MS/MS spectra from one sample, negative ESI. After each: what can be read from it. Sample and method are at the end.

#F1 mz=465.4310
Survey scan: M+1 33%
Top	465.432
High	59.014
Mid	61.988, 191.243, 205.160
Tentative composition C30H57O3-. A better scan would help confirm this. Confidence 0.86. RT = 6.4 min Energy setting: 30.
Peaks:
  m/z 59.014 C2H3O2-
  m/z 205.160 C14H21O-
  m/z 465.432 C30H57O3- (precursor)

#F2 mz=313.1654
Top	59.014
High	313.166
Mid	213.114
Tentative composition C16H25O6-. A better scan would help confirm this. Confidence 0.88. The spectrum may be mixed. RT = 6.4 min Energy setting: 30.
Peaks:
  m/z 59.014 C2H3O2-
  m/z 213.114 C11H17O4-
  m/z 313.166 C16H25O6- (precursor)

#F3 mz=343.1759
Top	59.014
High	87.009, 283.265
Composition C17H27O7-; not identified further. A better scan would help confirm this. Confidence 0.92. The spectrum may be mixed. RT = 6.4 min Energy setting: 30.
Peaks:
  m/z 59.014 C2H3O2-
  m/z 87.009 C3H3O3-

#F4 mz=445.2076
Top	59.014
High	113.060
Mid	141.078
Composition C21H33O10-; not identified further. A better scan would help confirm this. Confidence 0.94. The spectrum may be mixed. RT = 6.4 min Energy setting: 30.
Peaks:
  m/z 59.014 C2H3O2-
  m/z 113.060 C6H9O2-

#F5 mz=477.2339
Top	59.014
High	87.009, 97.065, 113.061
Tentative composition C22H37O11-. A better scan would help confirm this. Confidence 0.84. The spectrum may be mixed. RT = 6.4 min Energy setting: 30.
Peaks:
  m/z 59.014 C2H3O2-
  m/z 87.009 C3H3O3-
  m/z 97.065 C6H9O-
  m/z 113.061 C6H9O2-

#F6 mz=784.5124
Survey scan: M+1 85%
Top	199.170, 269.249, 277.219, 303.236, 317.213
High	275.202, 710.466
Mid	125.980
Tentative composition C42H75NO10P-. A better scan would help confirm this. Confidence 0.70. RT = 6.4 min Energy setting: 30.
Peaks:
  m/z 199.170 C12H23O2-
  m/z 269.249 C17H33O2-
  m/z 275.202 C18H27O2-
  m/z 317.213 C20H29O3-

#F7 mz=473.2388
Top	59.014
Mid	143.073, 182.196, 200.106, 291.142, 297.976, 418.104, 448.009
Tentative composition C23H37O10-. This ion alone may not settle the call. The spectrum may be mixed. RT = 6.4 min Energy setting: 30.

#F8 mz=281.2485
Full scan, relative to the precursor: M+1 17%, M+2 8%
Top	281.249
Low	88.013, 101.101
Tentative composition C18H33O2-. A better scan would help confirm this. RT = 6.4 min Energy setting: 30.

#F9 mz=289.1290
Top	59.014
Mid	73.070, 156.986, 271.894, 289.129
Tentative composition C13H21O7-. Confidence 0.86. The spectrum may be mixed. RT = 6.4 min Energy setting: 30.
Peaks:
  m/z 59.014 C2H3O2-
  m/z 289.129 C13H21O7- (precursor)

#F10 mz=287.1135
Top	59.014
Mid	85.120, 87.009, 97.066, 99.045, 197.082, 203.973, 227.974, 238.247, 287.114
Tentative composition C13H19O7-. Confidence 0.56. The spectrum may be mixed. RT = 6.4 min Energy setting: 30.
Peaks:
  m/z 59.014 C2H3O2-
  m/z 87.009 C3H3O3-
  m/z 97.066 C6H9O-
  m/z 99.045 C5H7O2-
  m/z 197.082 C10H13O4- loss of C3H6O3
  m/z 287.114 C13H19O7- (precursor)

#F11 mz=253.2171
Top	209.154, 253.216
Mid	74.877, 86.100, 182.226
C16H29O2-; most likely C16H30O2 as [M-H]-. No structure assigned. Confidence 0.75. The spectrum may be mixed. RT = 6.4 min Energy setting: 30.
Peaks:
  m/z 209.154 C13H21O2- loss of C3H8
  m/z 253.216 C16H29O2- (precursor)

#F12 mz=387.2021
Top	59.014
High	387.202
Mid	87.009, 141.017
Tentative composition C19H31O8-. Confidence 0.57. The spectrum may be mixed. RT = 6.4 min Energy setting: 30.
Peaks:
  m/z 59.014 C2H3O2-
  m/z 87.009 C3H3O3-
  m/z 387.202 C19H31O8- (precursor)

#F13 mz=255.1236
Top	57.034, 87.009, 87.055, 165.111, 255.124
Tentative composition C13H19O5-. Confidence 0.74. The spectrum may be mixed. RT = 6.4 min Energy setting: 30.
Peaks:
  m/z 57.034 C3H5O-
  m/z 87.009 C3H3O3-
  m/z 255.124 C13H19O5- (precursor)

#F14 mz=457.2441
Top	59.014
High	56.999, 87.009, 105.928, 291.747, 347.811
Tentative composition C23H37O9-. A better scan would help confirm this. Confidence 0.84. The spectrum may be mixed. RT = 6.5 min Energy setting: 30.
Peaks:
  m/z 56.999 C2HO2-
  m/z 59.014 C2H3O2-
  m/z 87.009 C3H3O3-

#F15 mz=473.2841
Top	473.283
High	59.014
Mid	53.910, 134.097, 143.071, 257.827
Formula: undetermined. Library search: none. The spectrum may be mixed. RT = 6.5 min Energy setting: 30.

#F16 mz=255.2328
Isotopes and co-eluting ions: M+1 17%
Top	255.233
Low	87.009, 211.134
Composition C16H31O2-; not identified further. A better scan would help confirm this. RT = 6.5 min Energy setting: 30.

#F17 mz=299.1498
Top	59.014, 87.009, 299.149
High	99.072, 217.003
Composition C15H23O6-; not identified further. A better scan would help confirm this. Confidence 0.96. The spectrum may be mixed. RT = 6.5 min Energy setting: 30.
Peaks:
  m/z 59.014 C2H3O2-
  m/z 87.009 C3H3O3-
  m/z 299.149 C15H23O6- (precursor)

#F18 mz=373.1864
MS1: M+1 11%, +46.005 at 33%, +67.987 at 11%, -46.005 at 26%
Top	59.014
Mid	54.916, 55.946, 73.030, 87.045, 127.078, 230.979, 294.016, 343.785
Tentative composition C18H29O8-. Confidence 0.65. RT = 6.5 min Energy setting: 30.
Peaks:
  m/z 59.014 C2H3O2-
  m/z 73.030 C3H5O2-
  m/z 87.045 C4H7O2-

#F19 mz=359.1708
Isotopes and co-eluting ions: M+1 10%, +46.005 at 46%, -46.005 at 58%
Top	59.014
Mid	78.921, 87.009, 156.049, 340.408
Tentative composition C17H27O8-. Confidence 0.85. RT = 6.5 min Energy setting: 30.
Peaks:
  m/z 59.014 C2H3O2-
  m/z 87.009 C3H3O3-

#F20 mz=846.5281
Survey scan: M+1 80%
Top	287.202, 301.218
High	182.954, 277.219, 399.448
Probably PC 38:8, C46H76NO8P, as [M+HCOO]-. Confidence 0.72. RT = 6.5 min Energy setting: 30.
Peaks:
  m/z 287.202 C19H27O2-
  m/z 301.218 C20H29O2-

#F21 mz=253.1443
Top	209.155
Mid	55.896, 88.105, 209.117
C14H21O4-; most likely C14H22O4 as [M-H]-. No structure assigned. Confidence 0.84. The spectrum may be mixed. RT = 6.5 min Energy setting: 30.
Structure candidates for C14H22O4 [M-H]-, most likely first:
  C=C1C(=O)OC(CCCCCCCC)C1C(=O)O, p=26%
  4-methyl-2-octyl-5-oxo-2H-furan-3-carboxylic acid, CCCCCCCCC1OC(=O)C(C)=C1C(=O)O, p=5%
  something else, p=69%
Peaks:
  m/z 209.155 C13H21O2- loss of CO2

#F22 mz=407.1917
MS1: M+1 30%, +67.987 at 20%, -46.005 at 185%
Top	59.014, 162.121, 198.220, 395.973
Tentative composition C18H31O10-. Some main peaks are unassigned, so the spectrum may be mixed. RT = 6.5 min Energy setting: 30.

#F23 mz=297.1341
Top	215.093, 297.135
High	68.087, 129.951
Tentative composition C15H21O6-. A better scan would help confirm this. The spectrum may be mixed. RT = 6.5 min Energy setting: 30.

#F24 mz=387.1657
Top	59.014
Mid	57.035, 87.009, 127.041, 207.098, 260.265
Tentative composition C18H27O9-. Confidence 0.64. The spectrum may be mixed. RT = 6.5 min Energy setting: 30.
Peaks:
  m/z 57.035 C3H5O-
  m/z 59.014 C2H3O2-
  m/z 87.009 C3H3O3-
  m/z 127.041 C6H7O3-

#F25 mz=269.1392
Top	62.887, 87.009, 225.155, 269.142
Tentative composition C14H21O5-. The spectrum may be mixed. RT = 6.5 min Energy setting: 30.

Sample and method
Source: Caenorhabditis elegans
Acquired on: Thermo Orbitrap ID-X Tribrid
Medium: NGM plates with OP50, 51 mM NaCl
Method: negative mode lipidomics, C18
Material: whole worms (day 1 adults)
Genotype: wild type
Time: day 1 adult
Run details: sample source: C.Elegans tissue
Dataset: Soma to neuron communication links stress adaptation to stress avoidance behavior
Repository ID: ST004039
